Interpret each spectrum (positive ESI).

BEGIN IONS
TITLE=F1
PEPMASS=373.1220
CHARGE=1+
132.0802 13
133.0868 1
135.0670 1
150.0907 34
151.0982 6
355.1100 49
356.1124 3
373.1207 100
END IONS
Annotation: Likely Hydroxypioglitazone, CC(O)c1ccc(CCOc2ccc(CC3SC(=O)NC3=O)cc2)nc1 (C19H20N2O4S, [M+H]+). Class: Phenol ethers. Estimated probability 0.84. RT = 11.9 min.
Annotated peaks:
373.1207 = C19H21N2O4S+ (precursor)
355.1100 = C19H19N2O3S+ (H2O lost)
151.0982 = C9H13NO+•
150.0907 = C9H12NO+ (*CCc1ccc(C(C)O)cn1)
132.0802 = C9H10N+
Ranked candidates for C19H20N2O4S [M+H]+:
Hydroxypioglitazone, CC(O)c1ccc(CCOc2ccc(CC3SC(=O)NC3=O)cc2)nc1, p=0.84
CCc1ccc(C(O)COc2ccc(CC3SC(=O)NC3=O)cc2)nc1, p=0.06
none of these, p=0.10

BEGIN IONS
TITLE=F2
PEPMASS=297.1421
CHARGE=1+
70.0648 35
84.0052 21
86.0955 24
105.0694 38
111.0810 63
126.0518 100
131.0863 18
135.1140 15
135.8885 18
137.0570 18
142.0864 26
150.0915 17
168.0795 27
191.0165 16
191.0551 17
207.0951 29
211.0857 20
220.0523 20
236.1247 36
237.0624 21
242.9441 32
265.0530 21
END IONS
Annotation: Small ions: 142.0864 C7H12NO2+, 131.0863 C10H11+, 111.0810 C7H11O+, 105.0694 C8H9+, 86.0955 C5H12N+, 70.0648 C4H8N+. RT = 12.0 min

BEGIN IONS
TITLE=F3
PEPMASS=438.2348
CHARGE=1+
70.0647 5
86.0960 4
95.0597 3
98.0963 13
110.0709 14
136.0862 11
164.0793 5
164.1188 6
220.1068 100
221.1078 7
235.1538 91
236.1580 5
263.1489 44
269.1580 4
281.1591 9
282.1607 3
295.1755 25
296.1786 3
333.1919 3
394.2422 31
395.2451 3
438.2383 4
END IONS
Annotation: Losses from the precursor: CO2 to 394.2422, C8H13NO5 to 235.1538. Small ions: 136.0862 C7H10N3+, 98.0963 C6H12N+, 70.0647 C4H8N+. RT = 12.0 min

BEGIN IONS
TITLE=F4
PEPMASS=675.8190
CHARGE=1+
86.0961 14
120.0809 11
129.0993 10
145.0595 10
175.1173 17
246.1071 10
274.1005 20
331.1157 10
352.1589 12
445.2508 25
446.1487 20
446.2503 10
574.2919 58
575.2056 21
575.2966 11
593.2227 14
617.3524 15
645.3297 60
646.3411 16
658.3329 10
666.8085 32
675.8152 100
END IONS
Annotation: Small ions: 145.0595 C5H9N2O3+, 120.0809 C8H10N+, 86.0961 C5H12N+. RT = 12.1 min

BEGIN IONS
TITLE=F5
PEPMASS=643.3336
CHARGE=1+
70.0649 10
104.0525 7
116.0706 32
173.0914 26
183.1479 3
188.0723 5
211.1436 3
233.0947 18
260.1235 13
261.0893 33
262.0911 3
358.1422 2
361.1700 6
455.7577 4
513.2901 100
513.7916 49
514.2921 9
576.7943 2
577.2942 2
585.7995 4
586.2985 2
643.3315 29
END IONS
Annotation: Small ions: 173.0914 C7H13N2O3+, 116.0706 C5H10NO2+, 70.0649 C4H8N+. RT = 12.1 min

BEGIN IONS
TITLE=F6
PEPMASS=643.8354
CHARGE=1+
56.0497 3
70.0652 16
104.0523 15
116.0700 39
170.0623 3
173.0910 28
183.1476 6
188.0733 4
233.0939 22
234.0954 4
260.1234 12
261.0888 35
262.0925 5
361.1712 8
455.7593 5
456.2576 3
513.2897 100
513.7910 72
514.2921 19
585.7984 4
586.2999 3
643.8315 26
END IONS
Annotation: Small ions: 116.0700 C5H10NO2+, 70.0652 C4H8N+. RT = 12.2 min

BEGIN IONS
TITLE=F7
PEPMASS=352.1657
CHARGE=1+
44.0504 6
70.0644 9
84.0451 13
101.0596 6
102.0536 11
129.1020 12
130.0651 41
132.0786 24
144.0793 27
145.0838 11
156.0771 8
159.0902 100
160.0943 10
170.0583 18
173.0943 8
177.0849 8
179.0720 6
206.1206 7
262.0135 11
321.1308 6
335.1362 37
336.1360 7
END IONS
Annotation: Tentative composition C20H22N3O3+. This spectrum alone may not be enough to confirm it. RT = 12.2 min

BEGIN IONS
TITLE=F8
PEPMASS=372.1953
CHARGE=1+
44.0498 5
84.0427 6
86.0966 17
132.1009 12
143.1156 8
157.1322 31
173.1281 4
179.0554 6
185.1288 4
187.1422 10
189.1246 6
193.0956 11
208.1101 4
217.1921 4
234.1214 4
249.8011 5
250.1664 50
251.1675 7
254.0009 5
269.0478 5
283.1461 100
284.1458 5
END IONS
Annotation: Small ions: 86.0966 C5H12N+, 44.0498 C2H6N+. RT = 12.2 min

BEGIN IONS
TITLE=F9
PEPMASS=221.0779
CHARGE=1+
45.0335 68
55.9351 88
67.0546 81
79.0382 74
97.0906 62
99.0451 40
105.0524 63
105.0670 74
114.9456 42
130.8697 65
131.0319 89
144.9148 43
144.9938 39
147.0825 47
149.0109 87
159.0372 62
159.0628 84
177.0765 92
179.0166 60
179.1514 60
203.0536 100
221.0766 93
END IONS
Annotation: Small ions: 79.0382 C2H7O3+, 67.0546 C5H7+, 45.0335 C2H5O+. RT = 12.2 min

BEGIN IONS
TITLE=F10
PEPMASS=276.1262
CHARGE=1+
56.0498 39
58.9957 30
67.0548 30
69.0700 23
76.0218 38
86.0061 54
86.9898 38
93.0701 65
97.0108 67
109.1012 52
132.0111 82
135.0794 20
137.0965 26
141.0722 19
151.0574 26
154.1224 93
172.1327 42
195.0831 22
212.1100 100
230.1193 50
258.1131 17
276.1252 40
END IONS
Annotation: Tentatively 2-(7-carboxyheptyl)-1,3-thiazolidine-4-carboxylic acid, O=C(O)CCCCCCCC1NC(C(=O)O)CS1 (C12H21NO4S, [M+H]+). Class: Carboxylic acids and derivatives. Estimated probability 0.68. RT = 12.4 min.
Annotated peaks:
276.1252 = C12H22NO4S+ (precursor)
230.1193 = C11H20NO2S+ (CH2O2 lost)
212.1100 = C11H18NOS+ (CH2O2 + H2O lost)
195.0831 = C11H15OS+ (CH7NO3 lost)
172.1327 = C9H18NO2+
154.1224 = C9H16NO+
151.0574 = C9H11S+
141.0722 = C8H13S+
137.0965 = C9H13O+
135.0794 = C9H11O+
132.0111 = C4H6NO2S+
109.1012 = C8H13+
97.0108 = C5H5S+
93.0701 = C7H9+
86.9898 = C3H3OS+
86.0061 = C3H4NS+
76.0218 = C2H6NS+
69.0700 = C5H9+
67.0548 = C5H7+
58.9957 = C2H3S+
56.0498 = C3H6N+
Ranked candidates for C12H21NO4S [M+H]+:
2-(7-carboxyheptyl)-1,3-thiazolidine-4-carboxylic acid, O=C(O)CCCCCCCC1NC(C(=O)O)CS1, p=0.68
none of these, p=0.32

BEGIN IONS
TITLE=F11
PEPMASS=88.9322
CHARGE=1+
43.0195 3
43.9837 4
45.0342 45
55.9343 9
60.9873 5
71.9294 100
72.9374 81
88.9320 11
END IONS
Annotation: Reads as inorganic or metal-containing ion. Estimated probability 0.80. RT = 12.4 min

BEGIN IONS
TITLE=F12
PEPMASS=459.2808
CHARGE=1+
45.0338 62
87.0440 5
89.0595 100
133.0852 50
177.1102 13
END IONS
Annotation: Likely decaethylene glycol, OCCOCCOCCOCCOCCOCCOCCOCCOCCOCCO (C20H42O11, [M+H]+). Class: Organooxygen compounds. Estimated probability 0.81. RT = 12.4 min.
Annotated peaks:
133.0852 = C6H13O3+ (*CCOCCOCCO)
89.0595 = C4H9O2+ (*CCOCCO)
87.0440 = C4H7O2+
45.0338 = C2H5O+
Ranked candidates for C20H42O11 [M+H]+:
decaethylene glycol, OCCOCCOCCOCCOCCOCCOCCOCCOCCOCCO, p=0.81
none of these, p=0.19

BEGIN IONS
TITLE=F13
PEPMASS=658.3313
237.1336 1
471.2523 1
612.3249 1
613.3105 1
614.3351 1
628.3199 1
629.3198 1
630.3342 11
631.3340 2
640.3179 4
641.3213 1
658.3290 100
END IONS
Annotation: Losses from the precursor: H2O to 640.3179, CO to 630.3342, CH2O to 628.3199, CH2O2 to 612.3249. Candidate ion formulas, none certain: C38H45FN3O6+, score 0.46. RT = 12.6 min

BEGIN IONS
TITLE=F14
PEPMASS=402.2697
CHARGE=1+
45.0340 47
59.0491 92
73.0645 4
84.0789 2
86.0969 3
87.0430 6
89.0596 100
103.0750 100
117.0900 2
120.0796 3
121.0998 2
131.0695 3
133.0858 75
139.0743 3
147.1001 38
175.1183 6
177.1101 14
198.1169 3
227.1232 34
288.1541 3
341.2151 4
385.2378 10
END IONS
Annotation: Tentatively COCCOCCOCCOCCOCCOCCOCCOCCO (C17H36O9, [M+NH4]+). Class: Organooxygen compounds. Estimated probability 0.68. RT = 12.7 min.
Annotated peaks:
133.0858 = C6H13O3+
103.0750 = C5H11O2+
89.0596 = C4H9O2+
87.0430 = C4H7O2+
73.0645 = C4H9O+
59.0491 = C3H7O+
45.0340 = C2H5O+
Ranked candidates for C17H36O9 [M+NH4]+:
COCCOCCOCCOCCOCCOCCOCCOCCO, p=0.68
none of these, p=0.32

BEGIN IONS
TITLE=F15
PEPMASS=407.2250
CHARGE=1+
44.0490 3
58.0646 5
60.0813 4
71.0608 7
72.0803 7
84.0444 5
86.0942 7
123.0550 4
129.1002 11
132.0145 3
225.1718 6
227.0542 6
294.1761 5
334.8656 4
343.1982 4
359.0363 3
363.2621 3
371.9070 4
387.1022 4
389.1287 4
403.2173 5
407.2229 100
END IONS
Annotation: Small ions: 84.0444 C4H6NO+, 72.0803 C4H10N+, 71.0608 C3H7N2+, 60.0813 C3H10N+, 58.0646 C3H8N+, 44.0490 C2H6N+. RT = 12.7 min

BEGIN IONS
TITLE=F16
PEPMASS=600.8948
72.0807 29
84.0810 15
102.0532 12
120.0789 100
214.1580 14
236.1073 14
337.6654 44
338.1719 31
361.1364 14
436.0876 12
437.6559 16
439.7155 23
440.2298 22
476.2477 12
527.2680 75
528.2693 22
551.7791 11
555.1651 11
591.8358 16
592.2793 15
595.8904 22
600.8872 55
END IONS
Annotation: Small ions: 84.0810 C5H10N+, 72.0807 C4H10N+. RT = 12.7 min

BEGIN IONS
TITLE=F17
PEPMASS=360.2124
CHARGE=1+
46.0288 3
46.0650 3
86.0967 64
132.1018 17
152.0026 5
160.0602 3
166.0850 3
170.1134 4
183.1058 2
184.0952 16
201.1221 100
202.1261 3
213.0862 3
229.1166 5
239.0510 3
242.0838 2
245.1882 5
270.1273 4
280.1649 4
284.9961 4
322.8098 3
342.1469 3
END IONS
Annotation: Tentatively Asp-Leu-Ile, CCC(C)C(NC(=O)C(CC(C)C)NC(=O)C(N)CC(=O)O)C(=O)O or a related isomer (C16H29N3O6, [M+H]+). Estimated probability 0.51. RT = 12.8 min.
Annotated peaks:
280.1649 = C14H22N3O3+ (C2H8O3 lost)
229.1166 = C10H17N2O4+
201.1221 = C9H17N2O3+
132.1018 = C6H14NO2+
86.0967 = C5H12N+

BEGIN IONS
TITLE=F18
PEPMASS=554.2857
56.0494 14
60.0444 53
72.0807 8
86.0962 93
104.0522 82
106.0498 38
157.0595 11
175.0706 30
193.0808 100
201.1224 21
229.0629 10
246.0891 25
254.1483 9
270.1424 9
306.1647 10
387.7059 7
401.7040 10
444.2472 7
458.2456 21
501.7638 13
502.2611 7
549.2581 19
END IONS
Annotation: Small ions: 106.0498 C3H8NO3+, 86.0962 C5H12N+, 72.0807 C4H10N+, 60.0444 C2H6NO+, 56.0494 C3H6N+. RT = 12.8 min

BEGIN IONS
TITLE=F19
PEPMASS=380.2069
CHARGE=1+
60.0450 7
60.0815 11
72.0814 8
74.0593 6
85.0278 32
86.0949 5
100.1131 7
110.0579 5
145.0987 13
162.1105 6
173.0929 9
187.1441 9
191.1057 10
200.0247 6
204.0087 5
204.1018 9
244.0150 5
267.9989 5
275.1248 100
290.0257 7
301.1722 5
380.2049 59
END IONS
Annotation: Composition C20H30NO6+; not identified further. A better scan would help confirm this. Some main peaks are unassigned, so the spectrum may be mixed. RT = 12.9 min

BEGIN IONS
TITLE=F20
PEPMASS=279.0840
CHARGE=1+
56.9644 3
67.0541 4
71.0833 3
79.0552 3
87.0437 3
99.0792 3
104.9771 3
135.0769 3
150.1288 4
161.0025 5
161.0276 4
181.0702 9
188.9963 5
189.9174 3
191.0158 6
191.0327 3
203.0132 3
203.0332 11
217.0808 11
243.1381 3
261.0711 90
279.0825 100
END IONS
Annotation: Tentative composition C12H16NaO6+. Estimated probability 0.80. RT = 12.9 min.
Annotated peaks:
279.0825 = C12H16NaO6+ (precursor)
261.0711 = C12H14NaO5+ (H2O lost)
181.0702 = C6H13O6+ (C6H3Na lost)
67.0541 = C5H7+

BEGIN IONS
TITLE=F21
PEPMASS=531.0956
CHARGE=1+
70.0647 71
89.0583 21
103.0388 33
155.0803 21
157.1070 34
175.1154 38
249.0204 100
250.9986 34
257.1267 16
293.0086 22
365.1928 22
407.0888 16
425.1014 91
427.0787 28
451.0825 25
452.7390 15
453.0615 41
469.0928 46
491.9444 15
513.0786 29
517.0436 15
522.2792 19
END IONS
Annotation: Small ions: 103.0388 C4H7O3+, 70.0647 C4H8N+. RT = 13.0 min

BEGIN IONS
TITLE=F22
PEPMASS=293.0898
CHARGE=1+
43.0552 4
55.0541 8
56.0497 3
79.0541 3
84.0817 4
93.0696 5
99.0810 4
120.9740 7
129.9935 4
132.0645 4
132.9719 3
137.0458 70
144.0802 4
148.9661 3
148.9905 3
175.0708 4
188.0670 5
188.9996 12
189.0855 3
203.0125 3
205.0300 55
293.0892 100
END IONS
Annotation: Small ions: 144.0802 C10H10N+, 132.0645 C5H10NO3+, 99.0810 C6H11O+, 93.0696 C7H9+, 55.0541 C4H7+. RT = 13.0 min

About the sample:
Organism or sample type: Homo sapiens
MS platform: 6545 Q-TOF LC/MS
Dataset: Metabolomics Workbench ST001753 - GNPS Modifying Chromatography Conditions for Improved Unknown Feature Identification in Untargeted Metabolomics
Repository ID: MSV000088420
